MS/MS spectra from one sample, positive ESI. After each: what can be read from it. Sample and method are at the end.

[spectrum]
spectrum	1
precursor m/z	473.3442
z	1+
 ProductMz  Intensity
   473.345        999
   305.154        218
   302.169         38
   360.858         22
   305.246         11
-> [M+Na]+ of C24H50O7; probably Hexaethylene glycol monododecyl ether, CCCCCCCCCCCCOCCOCCOCCOCCOCCOCCO or a near isomer. RT 512 s.
Candidates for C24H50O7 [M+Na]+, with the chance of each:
Hexaethylene glycol monododecyl ether, CCCCCCCCCCCCOCCOCCOCCOCCOCCOCCO 0.70
not listed 0.30
Peak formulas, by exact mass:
473.345 C24H50NaO7+ (precursor)
305.154 C12H26NaO7+

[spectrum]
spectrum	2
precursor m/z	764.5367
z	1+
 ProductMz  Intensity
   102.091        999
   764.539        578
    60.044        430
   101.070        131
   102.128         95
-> Small ions: 102.128 C6H16N+, 101.070 C4H9N2O+, 60.044 C2H6NO+. No formula scored well. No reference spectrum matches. RT 514 s.

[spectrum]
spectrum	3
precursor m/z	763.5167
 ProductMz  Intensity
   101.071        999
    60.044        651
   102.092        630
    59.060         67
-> Small ions: 101.071 C4H9N2O+, 60.044 C2H6NO+, 59.060 C2H7N2+. No formula scored well. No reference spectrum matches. RT 523 s.

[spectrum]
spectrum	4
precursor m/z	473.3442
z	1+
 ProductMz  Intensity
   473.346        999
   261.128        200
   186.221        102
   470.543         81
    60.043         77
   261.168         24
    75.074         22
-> Tentative composition C24H50NaO7+. This scan alone may not settle the call. RT 510 s.

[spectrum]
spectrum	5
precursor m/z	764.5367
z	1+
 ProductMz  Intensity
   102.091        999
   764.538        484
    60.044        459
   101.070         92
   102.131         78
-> Small ions: 101.070 C4H9N2O+, 60.044 C2H6NO+. No formula scored well. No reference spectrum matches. RT 519 s.

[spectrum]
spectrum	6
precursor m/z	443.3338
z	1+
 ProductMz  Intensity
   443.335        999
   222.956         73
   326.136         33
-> Tentative composition C23H48NaO6+. This scan alone may not settle the call. RT 526 s.

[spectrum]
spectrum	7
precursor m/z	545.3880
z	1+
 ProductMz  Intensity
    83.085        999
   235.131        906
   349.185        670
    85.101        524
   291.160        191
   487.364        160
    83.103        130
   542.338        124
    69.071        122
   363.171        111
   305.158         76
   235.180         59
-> Small ions: 85.101 C6H13+, 83.085 C6H11+. No formula scored well. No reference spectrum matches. RT 508 s.

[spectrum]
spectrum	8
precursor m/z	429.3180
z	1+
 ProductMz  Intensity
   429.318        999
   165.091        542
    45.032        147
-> Tentative composition C22H46NaO6+. This scan alone may not settle the call. RT 512 s.
Peak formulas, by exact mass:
429.318 C22H46NaO6+ (precursor)
165.091 C10H13O2+

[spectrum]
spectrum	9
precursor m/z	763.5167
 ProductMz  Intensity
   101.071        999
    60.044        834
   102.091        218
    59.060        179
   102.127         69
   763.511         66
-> Small ions: 102.127 C6H16N+, 101.071 C4H9N2O+, 60.044 C2H6NO+, 59.060 C2H7N2+. No formula scored well. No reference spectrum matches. RT 518 s.

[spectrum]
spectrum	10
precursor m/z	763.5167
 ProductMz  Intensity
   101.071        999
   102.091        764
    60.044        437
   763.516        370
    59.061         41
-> Small ions: 101.071 C4H9N2O+, 60.044 C2H6NO+. No formula scored well. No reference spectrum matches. RT 520 s.

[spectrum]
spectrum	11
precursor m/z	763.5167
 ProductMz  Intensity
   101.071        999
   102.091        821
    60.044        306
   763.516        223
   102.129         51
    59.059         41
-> Small ions: 101.071 C4H9N2O+, 60.044 C2H6NO+. No formula scored well. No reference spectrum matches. RT 526 s.

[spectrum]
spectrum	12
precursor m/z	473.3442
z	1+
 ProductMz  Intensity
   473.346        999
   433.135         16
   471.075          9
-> Tentative composition C24H50NaO7+. This scan alone may not settle the call. RT 514 s.

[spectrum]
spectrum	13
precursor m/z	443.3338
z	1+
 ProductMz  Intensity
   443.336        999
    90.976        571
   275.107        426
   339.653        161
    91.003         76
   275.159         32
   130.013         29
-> Tentative composition C23H48NaO6+. This scan alone may not settle the call. Some main peaks are unassigned, so the spectrum may be mixed. RT 507 s.

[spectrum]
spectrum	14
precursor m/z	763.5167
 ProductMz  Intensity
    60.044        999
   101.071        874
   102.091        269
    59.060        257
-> Small ions: 101.071 C4H9N2O+, 60.044 C2H6NO+, 59.060 C2H7N2+. No formula scored well. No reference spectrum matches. RT 520 s.

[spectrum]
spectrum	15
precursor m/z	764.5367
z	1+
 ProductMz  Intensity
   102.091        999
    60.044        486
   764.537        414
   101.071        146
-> Small ions: 101.071 C4H9N2O+, 60.044 C2H6NO+. No formula scored well. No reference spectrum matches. RT 516 s.

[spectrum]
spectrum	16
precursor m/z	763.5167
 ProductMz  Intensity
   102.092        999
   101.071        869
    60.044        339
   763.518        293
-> Small ions: 101.071 C4H9N2O+, 60.044 C2H6NO+. No formula scored well. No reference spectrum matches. RT 523 s.

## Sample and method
Organism: Thapsia garganica
Preparation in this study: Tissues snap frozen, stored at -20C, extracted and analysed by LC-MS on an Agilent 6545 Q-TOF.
Data set: Thapsia Chemical Defense
